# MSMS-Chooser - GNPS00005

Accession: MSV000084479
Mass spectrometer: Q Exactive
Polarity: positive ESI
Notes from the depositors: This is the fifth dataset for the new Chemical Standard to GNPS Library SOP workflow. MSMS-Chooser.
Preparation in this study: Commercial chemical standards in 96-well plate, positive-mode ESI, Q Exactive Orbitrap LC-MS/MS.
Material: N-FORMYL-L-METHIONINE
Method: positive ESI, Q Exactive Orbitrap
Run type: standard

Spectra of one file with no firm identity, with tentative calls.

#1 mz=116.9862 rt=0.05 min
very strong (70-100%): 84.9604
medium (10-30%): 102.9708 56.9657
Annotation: Reads as inorganic or metal-containing ion.

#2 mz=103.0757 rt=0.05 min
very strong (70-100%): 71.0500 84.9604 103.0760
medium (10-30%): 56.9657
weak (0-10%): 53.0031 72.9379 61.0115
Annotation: C5H11O2+; most likely C5H10O2 as [M+H]+. No structure assigned.

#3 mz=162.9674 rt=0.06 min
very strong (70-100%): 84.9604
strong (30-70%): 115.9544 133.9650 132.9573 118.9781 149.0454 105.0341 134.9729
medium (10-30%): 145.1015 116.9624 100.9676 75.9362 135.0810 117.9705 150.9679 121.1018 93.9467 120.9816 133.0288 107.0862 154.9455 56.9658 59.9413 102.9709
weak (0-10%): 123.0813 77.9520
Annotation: Reads as inorganic or metal-containing ion.

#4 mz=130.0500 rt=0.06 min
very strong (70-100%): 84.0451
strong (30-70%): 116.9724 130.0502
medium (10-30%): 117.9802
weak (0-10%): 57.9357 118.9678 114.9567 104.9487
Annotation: C5H8NO3+; most likely C5H7NO3 as [M+H]+. No structure assigned.
Fragment ions: 84.0451: C4H6NO+ (CH2O2 lost); 130.0502: precursor
Structure candidates for C5H9NO4 [M+H-H2O]+, most likely first: 0.13 glutamic acid, NC(CCC(=O)O)C(=O)O; 0.87 none of these

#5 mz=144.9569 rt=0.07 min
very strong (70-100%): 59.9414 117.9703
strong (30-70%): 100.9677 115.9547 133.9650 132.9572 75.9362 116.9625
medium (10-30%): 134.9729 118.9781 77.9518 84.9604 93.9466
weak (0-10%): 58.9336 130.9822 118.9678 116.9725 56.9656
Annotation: Reads as inorganic or metal-containing ion.

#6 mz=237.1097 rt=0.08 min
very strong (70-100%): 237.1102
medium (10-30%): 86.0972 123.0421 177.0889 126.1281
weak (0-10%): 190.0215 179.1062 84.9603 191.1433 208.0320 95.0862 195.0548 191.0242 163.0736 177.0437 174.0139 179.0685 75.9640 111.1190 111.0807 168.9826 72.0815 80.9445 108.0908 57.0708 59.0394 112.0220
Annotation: Mass differences fit C2H4O2 to 177.0889. Fragments with one fitting formula: 111.0807 C7H11O+, 95.0862 C7H11+, 72.0815 C4H10N+. No confident formula. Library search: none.

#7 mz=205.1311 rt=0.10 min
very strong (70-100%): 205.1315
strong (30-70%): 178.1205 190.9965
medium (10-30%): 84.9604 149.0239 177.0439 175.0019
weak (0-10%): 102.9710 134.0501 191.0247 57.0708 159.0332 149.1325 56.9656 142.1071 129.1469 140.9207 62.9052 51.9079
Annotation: Tentative composition C10H18N2NaO+.

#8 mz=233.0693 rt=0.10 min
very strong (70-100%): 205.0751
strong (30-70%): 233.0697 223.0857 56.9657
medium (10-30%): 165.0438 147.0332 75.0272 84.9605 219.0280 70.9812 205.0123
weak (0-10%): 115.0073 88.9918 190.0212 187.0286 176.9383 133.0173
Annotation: Likely calcium adduct ion: CaC8H17O5+.

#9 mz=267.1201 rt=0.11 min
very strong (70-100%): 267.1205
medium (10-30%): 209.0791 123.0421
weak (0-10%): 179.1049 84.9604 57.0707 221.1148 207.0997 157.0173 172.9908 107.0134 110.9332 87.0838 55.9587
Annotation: Tentative composition C12H20NaO5+.
Fragment ions: 57.0707: C4H9+; 123.0421: C5H8NaO2+; 179.1049: C9H16NaO2+ (C3H4O3 lost); 207.0997: C10H16NaO3+ (C2H4O2 lost); 209.0791: C9H14NaO4+ (C3H6O lost); 221.1148: C11H18NaO3+ (CH2O2 lost); 267.1205: precursor

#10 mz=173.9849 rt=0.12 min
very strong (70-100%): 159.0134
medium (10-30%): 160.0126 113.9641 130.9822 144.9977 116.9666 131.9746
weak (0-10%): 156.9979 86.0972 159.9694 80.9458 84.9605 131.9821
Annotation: Reads as inorganic or metal-containing ion.

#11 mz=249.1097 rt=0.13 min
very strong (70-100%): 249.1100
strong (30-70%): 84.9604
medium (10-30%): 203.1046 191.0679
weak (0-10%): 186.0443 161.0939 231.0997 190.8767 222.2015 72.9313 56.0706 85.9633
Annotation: Tentative composition C12H18NaO4+. This ion alone may not settle the call.

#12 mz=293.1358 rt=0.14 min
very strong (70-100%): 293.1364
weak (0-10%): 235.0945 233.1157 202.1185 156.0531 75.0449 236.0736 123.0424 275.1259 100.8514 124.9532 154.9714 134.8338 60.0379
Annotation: Tentative composition C14H22NaO5+.

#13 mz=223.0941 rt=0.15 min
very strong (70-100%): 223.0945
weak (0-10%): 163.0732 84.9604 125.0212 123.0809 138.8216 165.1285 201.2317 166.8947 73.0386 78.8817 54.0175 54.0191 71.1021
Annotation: Tentative composition C10H16NaO4+.

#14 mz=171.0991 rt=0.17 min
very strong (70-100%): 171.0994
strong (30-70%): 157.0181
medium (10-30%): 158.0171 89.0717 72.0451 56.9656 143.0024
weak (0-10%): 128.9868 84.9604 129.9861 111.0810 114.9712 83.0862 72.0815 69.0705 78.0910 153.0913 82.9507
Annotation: No confident formula. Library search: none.

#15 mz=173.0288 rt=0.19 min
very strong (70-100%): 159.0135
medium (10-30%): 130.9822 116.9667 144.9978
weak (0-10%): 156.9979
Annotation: Likely magnesium adduct ion: MgC4H6N4ONa+.

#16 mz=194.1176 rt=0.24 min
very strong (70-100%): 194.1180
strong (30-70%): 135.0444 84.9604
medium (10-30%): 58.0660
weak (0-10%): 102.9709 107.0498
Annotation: Tentatively (4-carboxyphenyl)methyl-trimethylazanium, C[N+](C)(C)Cc1ccc(C(=O)O)cc1 (C11H16NO2, [M]+).
Fragment ions: 58.0660: C3H8N+; 107.0498: C7H7O+ (C4H9NO lost); 135.0444: C8H7O2+ (C3H9N lost); 194.1180: precursor
Structure candidates for C11H16NO2 [M]+, most likely first: 0.53 (4-carboxyphenyl)methyl-trimethylazanium, C[N+](C)(C)Cc1ccc(C(=O)O)cc1; 0.05 (3-carboxyphenyl)methyl-trimethylazanium, C[N+](C)(C)Cc1cccc(C(=O)O)c1; 0.42 none of these

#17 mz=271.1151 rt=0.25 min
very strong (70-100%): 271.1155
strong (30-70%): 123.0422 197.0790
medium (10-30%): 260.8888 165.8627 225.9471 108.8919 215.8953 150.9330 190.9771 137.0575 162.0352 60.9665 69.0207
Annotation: Tentative composition C11H20NaO6+. The call may need more than this one scan.

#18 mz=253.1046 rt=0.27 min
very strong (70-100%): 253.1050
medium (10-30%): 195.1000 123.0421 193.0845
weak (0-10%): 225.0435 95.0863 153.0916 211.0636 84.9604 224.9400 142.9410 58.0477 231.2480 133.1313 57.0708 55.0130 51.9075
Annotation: Tentative composition C11H18NaO5+. The call may need more than this one scan.
